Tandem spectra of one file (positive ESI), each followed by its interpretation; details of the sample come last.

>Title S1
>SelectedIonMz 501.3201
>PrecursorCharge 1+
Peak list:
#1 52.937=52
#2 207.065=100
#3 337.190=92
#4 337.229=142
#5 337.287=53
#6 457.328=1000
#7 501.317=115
Ion formula probably C30H45O6+. A better scan would help confirm this. Retention time: 6.4 min.

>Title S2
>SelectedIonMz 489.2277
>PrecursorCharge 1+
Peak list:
#1 131.050=183 = C9H7O+
#2 137.060=869 = C8H9O2+
#3 151.075=560 = C9H11O2+
#4 163.075=1000 = C10H11O2+
#5 175.075=200 = C11H11O2+
#6 187.075=182 = C12H11O2+
#7 251.106=107 = C17H15O2+
#8 263.106=256 = C18H15O2+
#9 265.122=116 = C18H17O2+
#10 267.102=189 = C17H15O3+
#11 269.117=162 = C17H17O3+
#12 281.117=115 = C18H17O3+
#13 283.132=360 = C18H19O3+
#14 295.133=517 = C19H19O3+ loss of C11H14O3
#15 299.128=541 = C18H19O4+ loss of C12H14O2
#16 301.143=105 = C18H21O4+ loss of C12H12O2
#17 327.160=322 = C20H23O4+ loss of C10H10O2
#18 337.194=159 = C26H25+ loss of C4H8O6
#19 425.174=198 = C28H25O4+ loss of C2H8O2
#20 448.190=106 = C27H28O6+•
#21 457.202=515 = C29H29O5+ loss of CH4O
#22 489.227=512 = precursor
Ion formula probably C30H33O6+. (p = 0.60). Retention time: 6.9 min.

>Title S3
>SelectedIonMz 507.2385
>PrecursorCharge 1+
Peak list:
#1 131.049=66 = C9H7O+
#2 137.060=1000 = C8H9O2+
#3 151.076=58 = C9H11O2+
#4 163.075=323 = C10H11O2+
#5 203.107=51 = C13H15O2+
#6 258.089=58
#7 263.107=126 = C18H15O2+
#8 267.102=102 = C17H15O3+
#9 269.117=92 = C17H17O3+
#10 295.133=137 = C19H19O3+
#11 299.128=245 = C18H19O4+
#12 301.144=75 = C18H21O4+
#13 327.159=94 = C20H23O4+ loss of C10H12O3
#14 448.189=51
#15 457.202=69 = C29H29O5+ loss of CH6O2
#16 489.225=47 = C30H33O6+ loss of H2O
Ion C30H35O7+, likely [M+H]+ of C30H34O7; structure open. (p = 0.73). Retention time: 6.9 min.

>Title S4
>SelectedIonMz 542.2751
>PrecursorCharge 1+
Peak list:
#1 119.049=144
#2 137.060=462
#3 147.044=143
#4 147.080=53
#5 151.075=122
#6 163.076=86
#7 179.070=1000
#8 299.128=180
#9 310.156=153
Candidate ion formulas, none certain: C30H40NO8+ 0.76. Under C30H40NO8+: peaks explained: 299.128 C18H19O4+, 179.070 C10H11O3+, 163.076 C10H11O2+, 151.075 C9H11O2+, 147.080 C10H11O+, 147.044 C9H7O2+, 137.060 C8H9O2+, 119.049 C8H7O+. Retention time: 7.2 min.

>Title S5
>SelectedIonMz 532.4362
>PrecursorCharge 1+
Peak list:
#1 97.102=10 = C7H13+
#2 123.045=9 = C7H7O2+
#3 137.060=22 = C8H9O2+
#4 147.044=38 = C9H7O2+
#5 149.060=111 = C9H9O2+
#6 151.075=90 = C9H11O2+
#7 159.081=10 = C11H11O+
#8 161.060=8 = C10H9O2+
#9 163.075=50 = C10H11O2+
#10 165.055=11 = C9H9O3+
#11 166.087=14 = C9H12NO2+
#12 173.060=10 = C11H9O2+
#13 175.076=15 = C11H11O2+
#14 177.091=39 = C11H13O2+
#15 189.091=8 = C12H13O2+
#16 191.107=19 = C12H15O2+
#17 469.407=14 = C32H53O2+ loss of CH5NO2
#18 479.391=25 = C33H51O2+ loss of 2 H2O + NH3
#19 497.399=105 = C33H53O3+ loss of H2O + NH3
#20 514.426=20 = C33H56NO3+ loss of H2O
#21 515.412=10 = C33H55O4+ loss of NH3
#22 532.436=1000 = precursor
Ion formula probably C33H58NO4+. (p = 0.83). Retention time: 7.5 min.

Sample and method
Organism or sample type: Cinnamomum verum
Instrument: Orbitrap Fusion
This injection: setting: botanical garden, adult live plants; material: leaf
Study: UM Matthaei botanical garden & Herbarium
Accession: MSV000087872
